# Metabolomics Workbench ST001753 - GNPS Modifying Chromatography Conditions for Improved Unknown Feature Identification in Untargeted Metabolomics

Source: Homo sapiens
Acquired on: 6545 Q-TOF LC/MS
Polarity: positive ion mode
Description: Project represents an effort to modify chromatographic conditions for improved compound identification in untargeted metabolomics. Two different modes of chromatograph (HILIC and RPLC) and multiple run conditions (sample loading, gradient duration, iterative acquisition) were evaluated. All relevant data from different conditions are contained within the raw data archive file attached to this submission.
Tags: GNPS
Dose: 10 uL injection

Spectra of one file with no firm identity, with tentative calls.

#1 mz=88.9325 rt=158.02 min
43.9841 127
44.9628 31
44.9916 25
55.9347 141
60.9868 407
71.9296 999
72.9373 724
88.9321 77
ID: Likely inorganic or metal-containing ion. Confidence 0.80.

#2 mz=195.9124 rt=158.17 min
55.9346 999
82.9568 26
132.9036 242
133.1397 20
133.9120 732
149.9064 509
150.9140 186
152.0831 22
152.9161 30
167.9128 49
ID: Likely inorganic or metal-containing ion. Confidence 0.80.

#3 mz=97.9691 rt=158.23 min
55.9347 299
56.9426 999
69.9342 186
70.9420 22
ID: Likely inorganic or metal-containing ion. Confidence 0.80.

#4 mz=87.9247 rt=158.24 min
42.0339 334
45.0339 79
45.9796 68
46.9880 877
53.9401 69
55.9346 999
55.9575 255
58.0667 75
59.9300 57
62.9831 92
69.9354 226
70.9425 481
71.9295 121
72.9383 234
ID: Likely inorganic or metal-containing ion. Confidence 0.80.

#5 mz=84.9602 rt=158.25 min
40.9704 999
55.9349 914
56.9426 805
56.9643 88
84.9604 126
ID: Likely inorganic or metal-containing ion. Confidence 0.80.

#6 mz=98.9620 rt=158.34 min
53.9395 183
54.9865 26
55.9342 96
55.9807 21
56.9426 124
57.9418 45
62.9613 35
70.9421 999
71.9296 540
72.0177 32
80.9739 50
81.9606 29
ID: Likely inorganic or metal-containing ion. Confidence 0.80.

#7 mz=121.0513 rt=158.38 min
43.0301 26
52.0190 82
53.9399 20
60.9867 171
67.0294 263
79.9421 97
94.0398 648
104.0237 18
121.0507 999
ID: [M+H]+ of C5H4N4; best candidate, uncertain: Purine, c1ncc2nc[nH]c2n1. The call may need more than this one scan. Confidence 0.55.
Fragment ions: 52.0190 = C3H2N+ loss of C2H3N3; 67.0294 = C3H3N2+ loss of C2H2N2; 94.0398 = C4H4N3+ loss of HCN; 121.0507 = C5H5N4+ precursor
Ranked candidates for C5H4N4 [M+H]+: 55% Purine, c1ncc2nc[nH]c2n1; 3% 4-aminopyrimidine-5-carbonitrile, N#Cc1cncnc1N; 42% not listed

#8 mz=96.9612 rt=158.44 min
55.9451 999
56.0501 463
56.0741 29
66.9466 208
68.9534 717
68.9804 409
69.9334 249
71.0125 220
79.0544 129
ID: Likely inorganic or metal-containing ion. Confidence 0.80.
